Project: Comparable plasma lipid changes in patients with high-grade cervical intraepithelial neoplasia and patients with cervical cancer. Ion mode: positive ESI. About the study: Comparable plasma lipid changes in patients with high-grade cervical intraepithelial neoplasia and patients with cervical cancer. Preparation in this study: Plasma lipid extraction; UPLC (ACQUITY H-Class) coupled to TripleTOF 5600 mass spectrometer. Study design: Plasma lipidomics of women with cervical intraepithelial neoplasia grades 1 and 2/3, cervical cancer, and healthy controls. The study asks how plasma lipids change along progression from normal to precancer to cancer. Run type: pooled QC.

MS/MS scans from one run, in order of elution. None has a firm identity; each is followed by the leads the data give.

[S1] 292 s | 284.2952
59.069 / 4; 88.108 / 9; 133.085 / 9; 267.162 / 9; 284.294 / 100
Tentative composition C18H38NO+.

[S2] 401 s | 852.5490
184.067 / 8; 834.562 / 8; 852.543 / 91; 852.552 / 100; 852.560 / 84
Tentative composition C50H79NO8P+.

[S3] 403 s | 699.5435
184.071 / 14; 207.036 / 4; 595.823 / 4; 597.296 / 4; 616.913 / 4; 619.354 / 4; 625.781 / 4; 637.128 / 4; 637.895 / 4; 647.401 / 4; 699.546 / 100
Tentative composition C39H76N2O6P+.

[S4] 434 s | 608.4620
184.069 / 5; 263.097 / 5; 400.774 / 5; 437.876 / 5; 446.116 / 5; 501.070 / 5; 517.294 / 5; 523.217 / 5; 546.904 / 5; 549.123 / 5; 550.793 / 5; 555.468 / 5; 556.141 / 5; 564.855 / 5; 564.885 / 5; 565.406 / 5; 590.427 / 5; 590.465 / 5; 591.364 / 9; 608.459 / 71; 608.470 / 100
Tentative composition C32H67NO7P+. A better scan would help confirm this.

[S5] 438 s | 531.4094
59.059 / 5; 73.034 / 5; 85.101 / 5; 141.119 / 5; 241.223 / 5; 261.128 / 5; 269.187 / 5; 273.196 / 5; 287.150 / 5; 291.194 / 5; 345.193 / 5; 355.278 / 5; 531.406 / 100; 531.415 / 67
Tentative composition C30H59O5S+. A better scan would help confirm this.

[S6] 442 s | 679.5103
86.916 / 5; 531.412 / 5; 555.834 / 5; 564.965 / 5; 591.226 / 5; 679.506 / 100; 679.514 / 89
Likely inorganic or metal-containing ion.

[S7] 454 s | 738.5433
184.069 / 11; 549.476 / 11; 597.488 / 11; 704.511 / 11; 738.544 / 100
Tentative composition C42H77NO7P+.

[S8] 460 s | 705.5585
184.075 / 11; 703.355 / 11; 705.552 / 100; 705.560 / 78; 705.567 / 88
Tentative composition C38H78N2O7P+.

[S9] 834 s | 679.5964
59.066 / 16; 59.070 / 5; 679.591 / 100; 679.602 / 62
Tentative composition C41H79N2O5+. Another ion of the same compound would help confirm this.

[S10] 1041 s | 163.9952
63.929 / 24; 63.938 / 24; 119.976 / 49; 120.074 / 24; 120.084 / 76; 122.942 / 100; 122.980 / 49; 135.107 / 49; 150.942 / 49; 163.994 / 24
Likely inorganic or metal-containing ion.
